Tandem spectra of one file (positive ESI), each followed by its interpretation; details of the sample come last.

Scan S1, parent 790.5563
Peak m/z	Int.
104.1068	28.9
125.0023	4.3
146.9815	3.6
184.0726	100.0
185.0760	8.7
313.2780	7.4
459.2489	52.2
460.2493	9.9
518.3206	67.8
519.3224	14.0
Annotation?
A weak lead: PC 34:2;O2, C42H80NO10P, [M+H]+. This scan alone may not settle the call. Confidence 0.58. RT = 3.7 min.
Annotated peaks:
  m/z 518.3206 C26H49NO7P+
  m/z 459.2489 C23H40O7P+
  m/z 184.0726 C5H15NO4P+
  m/z 104.1068 C5H14NO+

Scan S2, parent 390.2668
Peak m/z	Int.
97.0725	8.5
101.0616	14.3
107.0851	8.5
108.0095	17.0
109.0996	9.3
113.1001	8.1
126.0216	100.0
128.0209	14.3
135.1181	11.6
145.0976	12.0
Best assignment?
Likely the lipid FA 18:1 amide of taurine (C20H39NO4S, [M+H]+). Confidence 0.76. RT = 4.0 min.
Annotated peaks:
  m/z 126.0216 C2H8NO3S+
  m/z 107.0851 C8H11+

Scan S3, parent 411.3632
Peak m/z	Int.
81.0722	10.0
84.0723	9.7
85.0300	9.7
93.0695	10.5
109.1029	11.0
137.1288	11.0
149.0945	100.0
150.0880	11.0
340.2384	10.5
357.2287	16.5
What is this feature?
Tentative composition C29H47O+. This scan alone may not settle the call. Confidence 0.74. RT = 4.2 min.
Annotated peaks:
  m/z 149.0945 C10H13O+
  m/z 93.0695 C7H9+

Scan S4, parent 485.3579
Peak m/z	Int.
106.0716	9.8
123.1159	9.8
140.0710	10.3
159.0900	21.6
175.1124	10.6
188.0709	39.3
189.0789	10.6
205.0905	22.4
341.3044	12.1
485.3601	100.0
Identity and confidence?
Low-mass fragments fit 123.1159 C9H15+. RT = 4.4 min

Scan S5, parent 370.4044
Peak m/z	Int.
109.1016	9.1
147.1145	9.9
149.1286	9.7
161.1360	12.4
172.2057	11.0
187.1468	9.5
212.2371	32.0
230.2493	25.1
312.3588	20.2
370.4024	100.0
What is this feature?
Tentative composition C24H52NO+. RT = 4.6 min

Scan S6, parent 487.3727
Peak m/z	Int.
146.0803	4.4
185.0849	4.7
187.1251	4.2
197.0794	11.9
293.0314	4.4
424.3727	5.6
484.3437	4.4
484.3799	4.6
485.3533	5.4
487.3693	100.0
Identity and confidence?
Low-mass fragments fit 146.0803 C6H12NO3+. RT = 4.9 min

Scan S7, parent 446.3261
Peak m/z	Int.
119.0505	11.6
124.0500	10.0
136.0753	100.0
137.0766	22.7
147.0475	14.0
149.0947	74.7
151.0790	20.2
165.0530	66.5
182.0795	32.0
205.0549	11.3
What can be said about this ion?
Composition C27H44NO4+; not identified further. Likely class: Carboxylic acids and derivatives. This scan alone may not settle the call. Confidence 0.97. RT = 5.1 min.
Annotated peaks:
  m/z 182.0795 C9H12NO3+
  m/z 165.0530 C9H9O3+
  m/z 149.0947 C10H13O+
  m/z 136.0753 C8H10NO+

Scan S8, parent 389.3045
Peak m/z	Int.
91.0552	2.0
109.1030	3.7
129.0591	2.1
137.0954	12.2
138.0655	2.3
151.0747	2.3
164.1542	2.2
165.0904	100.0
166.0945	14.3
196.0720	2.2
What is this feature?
Tentative composition C25H41O3+. This scan alone may not settle the call. Confidence 0.75. RT = 5.6 min.
Annotated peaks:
  m/z 165.0904 C10H13O2+
  m/z 137.0954 C9H13O+

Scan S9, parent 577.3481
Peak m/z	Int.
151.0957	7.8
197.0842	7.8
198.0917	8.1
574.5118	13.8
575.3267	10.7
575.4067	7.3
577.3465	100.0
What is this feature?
Tentative composition C34H50NaO6+. Another ion of the same compound would help confirm this. RT = 6.4 min

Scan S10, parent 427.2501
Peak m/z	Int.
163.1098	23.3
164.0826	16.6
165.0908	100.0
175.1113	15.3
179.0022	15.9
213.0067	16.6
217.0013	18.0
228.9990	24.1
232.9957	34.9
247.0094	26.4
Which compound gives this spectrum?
Low-mass fragments fit 165.0908 C10H13O2+. RT = 6.8 min

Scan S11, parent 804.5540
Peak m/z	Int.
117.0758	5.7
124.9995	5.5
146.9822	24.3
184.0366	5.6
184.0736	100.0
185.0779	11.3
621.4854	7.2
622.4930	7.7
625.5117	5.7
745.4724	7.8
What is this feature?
Tentative composition C46H79NO8P+. This scan alone may not settle the call. RT = 6.9 min

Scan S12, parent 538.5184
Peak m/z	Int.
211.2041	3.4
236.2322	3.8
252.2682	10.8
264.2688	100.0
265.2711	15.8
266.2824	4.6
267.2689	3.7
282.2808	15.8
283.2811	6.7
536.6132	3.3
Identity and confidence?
Composition C34H68NO3+; not identified further. This scan alone may not settle the call. RT = 7.0 min

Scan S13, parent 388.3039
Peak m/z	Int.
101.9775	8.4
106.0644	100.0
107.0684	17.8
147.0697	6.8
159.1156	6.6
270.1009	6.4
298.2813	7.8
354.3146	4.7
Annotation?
Low-mass fragments fit 159.1156 C12H15+, 106.0644 C7H8N+. Candidate ion formulas, none certain: C21H42NO5+ (42% of fragment height). RT = 7.5 min

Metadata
Organism: Mus musculus
Mass spectrometer: impact
Study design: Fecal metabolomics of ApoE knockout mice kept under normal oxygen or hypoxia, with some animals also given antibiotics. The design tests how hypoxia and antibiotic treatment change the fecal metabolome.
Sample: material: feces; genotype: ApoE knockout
Title: ApoE-Knockout Mice Hypoxia Antibiotics
Accession: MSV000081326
